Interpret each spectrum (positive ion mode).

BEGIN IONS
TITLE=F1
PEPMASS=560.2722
70.066 7
120.081 12 C8H10N+
141.102 26 C7H13N2O+
148.061 3
169.096 36 C8H13N2O2+
170.100 3
217.133 7 C13H17N2O+
245.112 100 C10H17N2O5+
246.116 12
263.105 3
298.154 2
316.164 8 C17H22N3O3+
392.181 16
393.183 3
489.235 3
560.272 13 precursor
END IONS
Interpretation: Likely CC(N)C(=O)N1CCCC1C(=O)NC(Cc1ccccc1)C(=O)N1CCCC1C(=O)NC(CCC(=O)O)C(=O)O or a close isomer (C27H37N5O8, [M+H]+). Class: Polypeptides. Retention 2.6 min.
Ranked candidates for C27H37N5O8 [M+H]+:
CC(N)C(=O)N1CCCC1C(=O)NC(Cc1ccccc1)C(=O)N1CCCC1C(=O)NC(CCC(=O)O)C(=O)O, p=78%
none of these, p=22%

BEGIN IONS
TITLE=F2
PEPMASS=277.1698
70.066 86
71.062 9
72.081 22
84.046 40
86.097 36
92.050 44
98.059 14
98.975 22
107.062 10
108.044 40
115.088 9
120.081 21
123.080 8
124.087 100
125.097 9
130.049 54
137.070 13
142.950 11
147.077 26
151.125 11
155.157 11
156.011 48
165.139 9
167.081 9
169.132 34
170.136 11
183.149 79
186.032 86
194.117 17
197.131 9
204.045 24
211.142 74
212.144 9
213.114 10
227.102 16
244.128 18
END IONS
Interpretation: Fragments with one fitting formula: 120.081 C8H10N+, 98.059 C5H8NO+, 92.050 C6H6N+, 86.097 C5H12N+. Often a marker: 120.081 (phenylalanine immonium), 86.097 (leucine or isoleucine immonium); isomers are possible. Retention 2.6 min.

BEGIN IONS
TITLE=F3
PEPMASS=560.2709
70.065 6 C4H8N+
120.080 16 C8H10N+
141.102 20 C7H13N2O+
142.105 3
169.096 44 C8H13N2O2+
170.100 3
217.133 7 C13H17N2O+
245.112 100 C10H17N2O5+
246.116 11
263.105 3
298.155 3
316.165 9
392.181 10
393.185 3
489.234 2
560.271 17 precursor
END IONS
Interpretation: Likely CC(N)C(=O)N1CCCC1C(=O)NC(Cc1ccccc1)C(=O)N1CCCC1C(=O)NC(CCC(=O)O)C(=O)O or a close isomer (C27H37N5O8, [M+H]+). Class: Polypeptides. Retention 2.7 min.
Ranked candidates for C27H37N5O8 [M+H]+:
CC(N)C(=O)N1CCCC1C(=O)NC(Cc1ccccc1)C(=O)N1CCCC1C(=O)NC(CCC(=O)O)C(=O)O, p=78%
none of these, p=22%

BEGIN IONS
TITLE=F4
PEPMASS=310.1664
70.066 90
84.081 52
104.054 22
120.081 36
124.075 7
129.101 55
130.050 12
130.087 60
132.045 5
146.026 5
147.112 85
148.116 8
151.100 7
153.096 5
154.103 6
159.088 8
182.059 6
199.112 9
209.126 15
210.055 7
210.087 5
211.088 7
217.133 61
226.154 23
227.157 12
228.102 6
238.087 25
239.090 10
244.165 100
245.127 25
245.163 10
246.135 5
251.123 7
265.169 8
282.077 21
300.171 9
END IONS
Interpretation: Fragments with one fitting formula: 130.050 C5H8NO3+, 124.075 C7H10NO+, 84.081 C5H10N+. Often a marker: 84.081 (lysine or pipecolate immonium); isomers are possible. Retention 2.7 min.

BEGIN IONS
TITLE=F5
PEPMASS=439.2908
70.066 30 C4H8N+
84.081 2
86.098 16
98.059 4 C5H8NO+
110.072 2
116.071 5
126.055 7 C6H8NO2+
155.155 3
183.148 28 C10H19N2O+
184.150 7
195.114 5
211.144 25
212.147 5
213.124 5
215.138 2
229.153 100 C11H21N2O3+
230.156 12
244.168 4
289.011 3
326.206 66 C16H28N3O4+
327.210 10
439.292 2 precursor
END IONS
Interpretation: C22H39N4O5+; most likely C22H38N4O5 as [M+H]+. No structure assigned. Class: Polypeptides. This scan alone may not settle the call. Retention 2.9 min.

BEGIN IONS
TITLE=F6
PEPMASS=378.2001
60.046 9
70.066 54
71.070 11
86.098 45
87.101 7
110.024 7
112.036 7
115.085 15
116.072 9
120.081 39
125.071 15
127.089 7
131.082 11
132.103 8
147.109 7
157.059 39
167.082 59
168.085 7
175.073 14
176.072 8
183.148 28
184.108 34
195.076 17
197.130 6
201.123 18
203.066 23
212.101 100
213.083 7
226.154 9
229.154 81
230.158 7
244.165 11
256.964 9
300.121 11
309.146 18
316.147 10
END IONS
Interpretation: Probably not a sample metabolite as such: magnesium adduct ion, MgC18H30N2O5+. Retention 3.0 min.

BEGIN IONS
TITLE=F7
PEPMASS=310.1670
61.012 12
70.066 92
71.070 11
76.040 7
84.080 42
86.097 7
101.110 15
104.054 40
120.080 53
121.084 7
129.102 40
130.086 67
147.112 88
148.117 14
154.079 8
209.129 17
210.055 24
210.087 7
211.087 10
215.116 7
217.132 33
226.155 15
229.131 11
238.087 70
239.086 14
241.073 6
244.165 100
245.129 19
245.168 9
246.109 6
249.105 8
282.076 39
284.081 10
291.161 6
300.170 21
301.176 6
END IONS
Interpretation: Fragments with one fitting formula: 130.086 C6H12NO2+, 120.080 C8H10N+, 86.097 C5H12N+, 84.080 C5H10N+. Often a marker: 120.080 (phenylalanine immonium), 84.080 (lysine or pipecolate immonium); isomers are possible. Retention 2.6 min.

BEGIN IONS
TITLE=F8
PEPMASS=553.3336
70.066 6 C4H8N+
86.097 3
130.051 2
147.076 18 C5H11N2O3+
169.132 3
183.148 9 C10H19N2O+
197.127 3
211.143 25 C11H19N2O2+
212.102 5 C9H14N3O3+
212.146 5
213.122 5 C10H17N2O3+
227.101 5 C10H15N2O4+
229.153 8 C11H21N2O3+
244.128 100 C10H18N3O4+
245.132 9
310.212 3
343.198 5
553.334 16 precursor
END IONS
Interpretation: [M+H]+ of C26H44N6O7; a weak lead is CC(C)CC(N)C(=O)N1CCCC1C(=O)NC(C(=O)N1CCCC1C(=O)NC(CCC(N)=O)C(=O)O)C(C)C or something close to it. Retention 2.6 min.
Ranked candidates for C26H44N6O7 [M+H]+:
CC(C)CC(N)C(=O)N1CCCC1C(=O)NC(C(=O)N1CCCC1C(=O)NC(CCC(N)=O)C(=O)O)C(C)C, p=53%
CCC(C)C(N)C(=O)N1CCCC1C(=O)NC(C(=O)N1CCCC1C(=O)NC(CCC(N)=O)C(=O)O)C(C)C (in silico), p=7%
none of these, p=40%

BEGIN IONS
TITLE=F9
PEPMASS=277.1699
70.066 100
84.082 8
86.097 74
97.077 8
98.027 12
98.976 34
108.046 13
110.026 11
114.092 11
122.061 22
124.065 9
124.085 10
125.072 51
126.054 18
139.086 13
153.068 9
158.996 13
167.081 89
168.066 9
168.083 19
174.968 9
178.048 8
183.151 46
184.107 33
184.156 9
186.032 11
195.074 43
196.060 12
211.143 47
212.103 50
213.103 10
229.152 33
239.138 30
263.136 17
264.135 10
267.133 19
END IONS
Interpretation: Fragments with one fitting formula: 86.097 C5H12N+. Often a marker: 86.097 (leucine or isoleucine immonium); isomers are possible. Retention 2.9 min.

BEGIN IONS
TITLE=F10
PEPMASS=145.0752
62.988 3
77.038 4
91.055 10 C7H7+ (C2H2N2 lost)
101.039 18 C8H5+ (CH4N2 lost)
102.035 3
104.050 3
117.058 4
128.049 92 C9H6N+ (NH3 lost)
129.045 18 C8H5N2+ (CH4 lost)
130.046 3
132.997 3
145.076 100 precursor
END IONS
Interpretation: Tentatively 4-Aminoquinoline, Nc1ccnc2ccccc12 (C9H8N2, [M+H]+). Class: Quinolines and derivatives. Retention 3.0 min.
Ranked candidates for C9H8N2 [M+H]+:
4-Aminoquinoline, Nc1ccnc2ccccc12, p=59%
2-aminoquinoline, Nc1ccc2ccccc2n1, p=15%
none of these, p=26%

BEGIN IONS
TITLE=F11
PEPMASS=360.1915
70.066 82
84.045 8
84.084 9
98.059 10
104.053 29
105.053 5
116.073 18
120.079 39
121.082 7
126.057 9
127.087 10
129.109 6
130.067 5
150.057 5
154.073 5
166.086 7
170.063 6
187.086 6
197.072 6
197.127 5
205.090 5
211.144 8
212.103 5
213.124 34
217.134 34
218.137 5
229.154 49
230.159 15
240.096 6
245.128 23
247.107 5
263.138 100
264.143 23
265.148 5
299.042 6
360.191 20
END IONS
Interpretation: C19H26N3O4+; most likely C19H25N3O4 as [M+H]+. No structure assigned. Retention 2.6 min.

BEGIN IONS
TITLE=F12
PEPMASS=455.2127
70.066 26
72.081 3
84.045 11 C4H6NO+
86.096 12 C5H12N+
98.060 7 C5H8NO+
102.055 29 C4H8NO2+
103.058 4
116.071 4
118.086 10 C5H12NO2+
126.057 9
150.059 3
153.099 3
167.115 3
169.133 3
176.069 3
181.097 67 C9H13N2O2+
182.100 4
183.112 42 C9H15N2O2+
183.148 30 C10H19N2O+
184.115 7
195.111 5 C10H15N2O2+
197.130 4
209.091 40 C10H13N2O3+
210.093 4
211.143 27 C11H19N2O2+
213.120 5
229.117 44 C10H17N2O4+
230.118 6
245.128 5 C14H17N2O2+
247.111 100 C18H15O+
248.113 10
279.093 3
338.133 9 C15H20N3O6+
344.164 87
345.168 10
360.196 3
END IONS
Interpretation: Best ion formula, uncertain: C20H31N4O8+. Retention 2.6 min.
Ranked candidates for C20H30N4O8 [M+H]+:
CC(C)C(NC(=O)C(CCC(=O)O)NC(=O)C1CCCN1C(=O)C1CCC(=O)N1)C(=O)O (in silico), p=12%
none of these, p=88%

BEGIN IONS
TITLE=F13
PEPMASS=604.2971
70.066 22
72.082 10
116.070 22 C5H10NO2+
136.075 54 C8H10NO+
137.079 5
169.133 58 C9H17N2O+
170.135 6
197.127 61 C10H17N2O2+
198.130 8
201.122 6 C9H17N2O3+
227.102 81 C10H15N2O4+
228.106 8
229.117 14 C10H17N2O4+
233.128 70 C13H17N2O2+
234.130 9
244.130 4
245.112 16 C10H17N2O5+
261.122 100 C14H17N2O3+
262.126 16
293.112 4 C14H17N2O5+
298.175 6 C14H24N3O4+
326.170 80 C15H24N3O5+
327.174 14
342.180 11 C19H24N3O3+
343.182 4
344.181 4
360.192 42
361.195 9
441.234 29
442.238 7
461.240 18 C28H33N2O4+
462.241 6
489.234 85
490.237 23
507.247 4
604.297 88 precursor
END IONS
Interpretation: Likely beta-casochemotide-1, CC(C)C(NC(=O)C1CCCN1C(=O)C(N)Cc1ccc(O)cc1)C(=O)NC(CCC(=O)O)C(=O)N1CCCC1C(=O)O or a close isomer (C29H41N5O9, [M+H]+). Class: Polypeptides. Retention 2.6 min.
Ranked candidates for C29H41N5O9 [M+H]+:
beta-casochemotide-1, CC(C)C(NC(=O)C1CCCN1C(=O)C(N)Cc1ccc(O)cc1)C(=O)NC(CCC(=O)O)C(=O)N1CCCC1C(=O)O, p=74%
none of these, p=26%

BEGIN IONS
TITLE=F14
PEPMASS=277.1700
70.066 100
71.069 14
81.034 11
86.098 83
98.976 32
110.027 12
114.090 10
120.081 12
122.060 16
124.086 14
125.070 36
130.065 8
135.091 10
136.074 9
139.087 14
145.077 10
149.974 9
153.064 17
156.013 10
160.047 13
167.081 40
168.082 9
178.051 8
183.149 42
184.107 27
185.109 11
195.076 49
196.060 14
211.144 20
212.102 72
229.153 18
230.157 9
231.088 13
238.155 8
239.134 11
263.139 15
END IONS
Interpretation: Fragments with one fitting formula: 130.065 C9H8N+. Retention 2.9 min.

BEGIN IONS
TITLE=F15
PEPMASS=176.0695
92.026 6
92.052 7
98.975 22
104.049 9 C7H6N+ (C3H4O2 lost)
106.066 6
115.040 5
122.060 6 C7H8NO+ (C3H2O lost)
130.064 33 C9H8N+ (CH2O2 lost)
131.048 5 C9H7O+ (CH3NO lost)
134.065 8
136.022 5
136.062 5
144.042 6
145.078 5
149.061 5
152.039 7
158.061 5
158.086 5
159.068 100 C10H9NO+•
160.072 13
174.053 7
176.071 28 precursor
END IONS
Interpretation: C10H10NO2+; most likely C10H9NO2 as [M+H]+. No structure assigned. Class: Quinolines and derivatives. This scan alone may not settle the call. Retention 2.8 min.
Ranked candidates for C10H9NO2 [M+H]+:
1-hydroxy-2-methylquinolin-4-one, Cc1cc(=O)c2ccccc2n1O, p=41%
none of these, p=59%

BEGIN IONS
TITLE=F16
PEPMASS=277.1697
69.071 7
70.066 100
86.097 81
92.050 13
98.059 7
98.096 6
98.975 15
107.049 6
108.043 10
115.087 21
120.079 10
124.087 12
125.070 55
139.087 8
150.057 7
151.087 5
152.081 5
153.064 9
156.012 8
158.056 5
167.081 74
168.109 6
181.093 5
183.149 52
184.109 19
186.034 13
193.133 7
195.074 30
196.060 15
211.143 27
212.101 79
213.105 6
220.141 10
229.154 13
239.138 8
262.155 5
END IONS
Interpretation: Fragments with one fitting formula: 115.087 C5H11N2O+, 98.096 C6H12N+. Retention 2.8 min.

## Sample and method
Organism: Pseudomonas aeruginosa
MS platform: impact
Strain: PAO1
Time: 72 h
Medium: LB
Setting: static 24-well plate, 37 C
Dataset: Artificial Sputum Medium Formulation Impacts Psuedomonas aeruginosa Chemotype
